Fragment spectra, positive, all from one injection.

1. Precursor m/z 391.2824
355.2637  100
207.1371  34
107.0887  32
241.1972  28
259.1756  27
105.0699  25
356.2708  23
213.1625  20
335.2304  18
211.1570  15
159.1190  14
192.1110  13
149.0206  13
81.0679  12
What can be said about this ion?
The ion is C24H39O4+. This scan alone may not settle the call. Some main peaks are unassigned, so the spectrum may be mixed. Retention 239 s.

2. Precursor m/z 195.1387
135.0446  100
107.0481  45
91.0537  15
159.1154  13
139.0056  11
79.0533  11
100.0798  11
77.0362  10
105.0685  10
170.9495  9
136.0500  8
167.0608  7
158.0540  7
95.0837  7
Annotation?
The ion is C12H19O2+. This scan alone may not settle the call. Some main peaks are unassigned, so the spectrum may be mixed. Retention 245 s.

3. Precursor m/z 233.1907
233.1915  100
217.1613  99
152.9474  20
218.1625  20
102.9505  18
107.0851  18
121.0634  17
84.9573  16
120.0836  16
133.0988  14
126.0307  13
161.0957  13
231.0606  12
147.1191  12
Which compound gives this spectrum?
The ion is C16H25O+. This scan alone may not settle the call. Some main peaks are unassigned, so the spectrum may be mixed. Retention 247 s.

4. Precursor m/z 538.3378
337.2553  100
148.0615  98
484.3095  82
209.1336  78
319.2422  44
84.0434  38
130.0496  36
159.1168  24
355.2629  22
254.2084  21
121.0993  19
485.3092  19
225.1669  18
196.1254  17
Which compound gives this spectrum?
The ion is C29H48NO8+. Retention 247 s.

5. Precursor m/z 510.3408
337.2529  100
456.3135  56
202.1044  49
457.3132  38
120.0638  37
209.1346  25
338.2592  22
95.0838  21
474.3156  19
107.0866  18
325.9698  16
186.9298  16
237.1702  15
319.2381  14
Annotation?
The ion is C28H48NO7+. Some main peaks are unassigned, so the spectrum may be mixed. Retention 250 s.

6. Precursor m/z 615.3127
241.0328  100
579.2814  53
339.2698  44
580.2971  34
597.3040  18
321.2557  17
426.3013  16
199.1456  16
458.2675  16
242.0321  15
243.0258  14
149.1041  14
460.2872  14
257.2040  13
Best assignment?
Ion C30H51N2O7S2+, likely [M+H]+ of C30H50N2O7S2; structure open. Class: Steroids and steroid derivatives. This scan alone may not settle the call. Retention 255 s.
Possible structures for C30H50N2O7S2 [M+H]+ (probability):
  CC(CCC(=O)NC(CSSCC(N)C(=O)O)C(=O)O)C1CCC2C3CCC4CC(O)CCC4(C)C3CC(O)C12C (in silico): 19%
  something else: 81%
Annotated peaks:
  242.0321 C6H12NO7S+
  257.2040 C14H29N2S+
  460.2872 C27H42NO3S+
  580.2971 C30H48N2O5S2+•
  597.3040 C30H49N2O6S2+

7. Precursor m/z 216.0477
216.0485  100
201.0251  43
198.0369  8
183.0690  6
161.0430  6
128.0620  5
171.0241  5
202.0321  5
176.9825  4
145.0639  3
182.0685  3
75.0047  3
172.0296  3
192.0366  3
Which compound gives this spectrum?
Ion C12H10NOS+, likely [M+H]+ of C12H9NOS; structure open. Retention 260 s.
Annotated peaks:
  128.0620 C10H8+•
  145.0639 C10H9O+
  198.0369 C12H8NS+
  201.0251 C11H7NOS+•
  202.0321 C11H8NOS+
  216.0485 precursor

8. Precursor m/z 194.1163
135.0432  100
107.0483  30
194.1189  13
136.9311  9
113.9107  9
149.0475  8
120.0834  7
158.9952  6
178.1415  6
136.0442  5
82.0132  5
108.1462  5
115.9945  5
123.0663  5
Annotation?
The ion is C11H16NO2+. This scan alone may not settle the call. Retention 261 s.
Possible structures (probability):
  (4-carboxyphenyl)methyl-trimethylazanium, C[N+](C)(C)Cc1ccc(C(=O)O)cc1 as [M]+: 11%
  2-phenyl-2-(trimethylazaniumyl)acetate, C[N+](C)(C)C(C(=O)[O-])c1ccccc1 as [M+H]+: 3%
  C[N+](C)(C)CC(=O)c1ccc(O)cc1 as [M]+ (in silico): 3%
  something else: 83%
Annotated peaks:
  107.0483 C7H7O+
  135.0432 C8H7O2+
  194.1189 precursor

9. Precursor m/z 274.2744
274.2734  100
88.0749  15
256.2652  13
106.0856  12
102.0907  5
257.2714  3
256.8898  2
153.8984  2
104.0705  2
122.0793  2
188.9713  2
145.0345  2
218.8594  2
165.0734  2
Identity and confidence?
The ion is C16H36NO2+. Retention 262 s.

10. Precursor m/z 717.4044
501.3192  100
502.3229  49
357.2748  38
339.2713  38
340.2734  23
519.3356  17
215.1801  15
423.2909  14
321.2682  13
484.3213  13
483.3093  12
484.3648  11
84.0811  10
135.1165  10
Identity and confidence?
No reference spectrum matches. No confident formula. Fragments with one fitting formula: 135.1165 C10H15+, 84.0811 C5H10N+. Retention 264 s.

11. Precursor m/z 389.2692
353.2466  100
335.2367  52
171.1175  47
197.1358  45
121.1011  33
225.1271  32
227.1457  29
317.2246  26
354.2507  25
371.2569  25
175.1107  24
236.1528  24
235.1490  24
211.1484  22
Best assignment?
The ion is C24H37O4+. Retention 265 s.

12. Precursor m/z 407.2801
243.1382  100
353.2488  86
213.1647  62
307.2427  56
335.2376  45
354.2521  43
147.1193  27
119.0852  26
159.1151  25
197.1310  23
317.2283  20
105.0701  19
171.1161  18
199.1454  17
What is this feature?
[M+H]+ of C24H38O5, probably 3-alpha-7-beta-12-keto, CC(CCC(=O)O)C1CCC2C3C(O)CC4CC(O)CCC4(C)C3CC(=O)C12C. Retention 267 s.
Possible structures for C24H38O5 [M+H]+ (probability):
  3-alpha-7-beta-12-keto, CC(CCC(=O)O)C1CCC2C3C(O)CC4CC(O)CCC4(C)C3CC(=O)C12C: 76%
  CC(CCC(=O)O)C1CC(=O)C2C3CCC4CC(O)CCC4(C)C3CC(O)C12C: 3%
  something else: 21%
Annotated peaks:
  105.0701 C8H9+
  119.0852 C9H11+
  171.1161 C13H15+
  213.1647 C16H21+
  307.2427 C23H31+
  335.2376 C24H31O+
  353.2488 C24H33O2+

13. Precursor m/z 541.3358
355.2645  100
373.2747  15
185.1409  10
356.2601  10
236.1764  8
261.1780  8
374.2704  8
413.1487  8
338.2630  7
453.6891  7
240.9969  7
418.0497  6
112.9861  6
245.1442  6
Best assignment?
The ion is C29H49O9+. Some main peaks are unassigned, so the spectrum may be mixed. Retention 270 s.

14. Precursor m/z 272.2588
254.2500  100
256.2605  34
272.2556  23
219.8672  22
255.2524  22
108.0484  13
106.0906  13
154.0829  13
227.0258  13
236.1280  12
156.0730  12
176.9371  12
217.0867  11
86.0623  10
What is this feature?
Ion formula probably C16H34NO2+. Some main peaks are unassigned, so the spectrum may be mixed. Retention 272 s.

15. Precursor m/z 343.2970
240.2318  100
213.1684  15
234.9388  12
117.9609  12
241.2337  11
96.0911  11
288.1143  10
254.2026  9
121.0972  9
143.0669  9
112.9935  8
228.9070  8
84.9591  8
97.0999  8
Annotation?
Ion formula probably C19H39N2O3+. Retention 274 s.
Annotated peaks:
  121.0972 C4H13N2O2+
  240.2318 C15H30NO+

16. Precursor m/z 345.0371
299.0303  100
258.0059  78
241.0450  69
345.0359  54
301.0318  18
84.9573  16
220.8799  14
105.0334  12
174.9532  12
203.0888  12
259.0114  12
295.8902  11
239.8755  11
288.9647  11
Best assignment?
Ion formula probably C16H13N2O3S2+. This scan alone may not settle the call. Retention 288 s.

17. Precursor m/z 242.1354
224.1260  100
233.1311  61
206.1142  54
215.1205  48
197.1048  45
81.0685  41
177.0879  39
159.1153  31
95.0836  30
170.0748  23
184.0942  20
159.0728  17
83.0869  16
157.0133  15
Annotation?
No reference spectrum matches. No confident formula. Mass differences fit 2 H2O to 206.1142. Retention 295 s.

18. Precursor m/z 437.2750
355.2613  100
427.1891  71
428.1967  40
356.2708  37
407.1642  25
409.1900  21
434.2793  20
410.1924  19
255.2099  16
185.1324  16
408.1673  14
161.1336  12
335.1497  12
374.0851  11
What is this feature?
Ion formula probably C25H41O4S+. This scan alone may not settle the call. Some main peaks are unassigned, so the spectrum may be mixed. Retention 295 s.

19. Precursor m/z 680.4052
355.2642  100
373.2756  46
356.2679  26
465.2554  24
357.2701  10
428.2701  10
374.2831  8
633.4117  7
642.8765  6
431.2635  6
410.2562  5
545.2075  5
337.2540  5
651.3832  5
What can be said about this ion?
Ion formula probably C36H58NO11+. This scan alone may not settle the call. Retention 296 s.
Annotated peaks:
  337.2540 C24H33O+
  355.2642 C24H35O2+
  431.2635 C22H39O8+

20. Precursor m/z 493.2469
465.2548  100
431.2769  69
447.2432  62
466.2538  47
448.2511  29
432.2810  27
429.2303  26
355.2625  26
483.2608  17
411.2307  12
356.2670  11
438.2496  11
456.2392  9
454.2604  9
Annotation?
Ion formula probably C27H33N4O5+. This scan alone may not settle the call. Retention 296 s.

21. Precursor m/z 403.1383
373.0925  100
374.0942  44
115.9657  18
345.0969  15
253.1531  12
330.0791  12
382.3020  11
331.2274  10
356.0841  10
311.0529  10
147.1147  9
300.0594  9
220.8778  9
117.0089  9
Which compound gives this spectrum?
Ion C21H23O8+, likely [M+H]+ of C21H22O8; structure open. Retention 297 s.

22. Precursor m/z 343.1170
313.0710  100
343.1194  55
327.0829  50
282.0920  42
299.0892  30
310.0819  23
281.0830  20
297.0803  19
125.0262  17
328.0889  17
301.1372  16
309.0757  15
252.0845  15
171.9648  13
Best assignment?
Ion C19H19O6+, likely [M+H]+ of C19H18O6; structure open. Retention 298 s.

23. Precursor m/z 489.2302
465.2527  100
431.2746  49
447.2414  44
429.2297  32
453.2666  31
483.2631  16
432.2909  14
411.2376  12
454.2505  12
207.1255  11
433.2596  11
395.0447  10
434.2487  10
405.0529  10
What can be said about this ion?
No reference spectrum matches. No confident formula. Retention 298 s.

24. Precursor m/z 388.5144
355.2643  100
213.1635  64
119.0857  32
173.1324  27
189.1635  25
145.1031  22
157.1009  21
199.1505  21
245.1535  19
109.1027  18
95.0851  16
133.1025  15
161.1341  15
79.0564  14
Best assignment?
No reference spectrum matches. No confident formula. Fragments with one fitting formula: 173.1324 C13H17+, 157.1009 C12H13+, 119.0857 C9H11+, 95.0851 C7H11+. Retention 299 s.

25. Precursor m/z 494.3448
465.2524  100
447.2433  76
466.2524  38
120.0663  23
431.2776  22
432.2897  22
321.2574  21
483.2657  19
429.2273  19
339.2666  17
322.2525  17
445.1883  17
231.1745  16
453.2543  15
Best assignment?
The ion is C28H48NO6+. This scan alone may not settle the call. Some main peaks are unassigned, so the spectrum may be mixed. Retention 299 s.

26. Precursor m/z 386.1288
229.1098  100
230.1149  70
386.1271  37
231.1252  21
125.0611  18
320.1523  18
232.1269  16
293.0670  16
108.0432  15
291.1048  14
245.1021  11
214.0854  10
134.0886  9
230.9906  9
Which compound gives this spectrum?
Ion C18H20N5O3S+, likely [M+H]+ of C18H19N5O3S; structure open. Retention 303 s.
Annotated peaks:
  108.0432 C4H4N4+•
  214.0854 C13H12NO2+
  229.1098 C14H15NO2+•
  230.1149 C12H14N4O+•
  232.1269 C15H20S+•
  245.1021 C12H13N4O2+
  293.0670 C15H9N4O3+
  320.1523 C18H18N5O+
  386.1271 precursor

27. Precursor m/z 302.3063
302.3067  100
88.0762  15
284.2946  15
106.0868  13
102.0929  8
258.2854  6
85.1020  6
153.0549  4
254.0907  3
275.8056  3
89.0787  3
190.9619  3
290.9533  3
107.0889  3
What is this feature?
The ion is C18H40NO2+. Retention 306 s.

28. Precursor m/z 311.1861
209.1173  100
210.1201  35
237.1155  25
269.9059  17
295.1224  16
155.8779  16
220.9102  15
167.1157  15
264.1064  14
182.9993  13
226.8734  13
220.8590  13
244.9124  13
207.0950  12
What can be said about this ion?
The ion is C17H27O5+. This scan alone may not settle the call. Some main peaks are unassigned, so the spectrum may be mixed. Retention 308 s.

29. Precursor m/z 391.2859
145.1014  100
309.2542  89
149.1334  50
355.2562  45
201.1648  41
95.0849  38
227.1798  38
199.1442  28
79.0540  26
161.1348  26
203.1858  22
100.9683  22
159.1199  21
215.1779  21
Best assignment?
The ion is C24H39O4+. Some main peaks are unassigned, so the spectrum may be mixed. Retention 329 s.

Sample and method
Organism: Bifidobacterium longum
Mass spectrometer: maXis
Strain: Bifidobacterium longum subsp. longum 44B
Method: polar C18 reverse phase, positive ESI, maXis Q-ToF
Extract: methanol
Time: 72 h anaerobic incubation
Medium: fecal culture medium with bile salts
Material: bacterial culture
Dataset: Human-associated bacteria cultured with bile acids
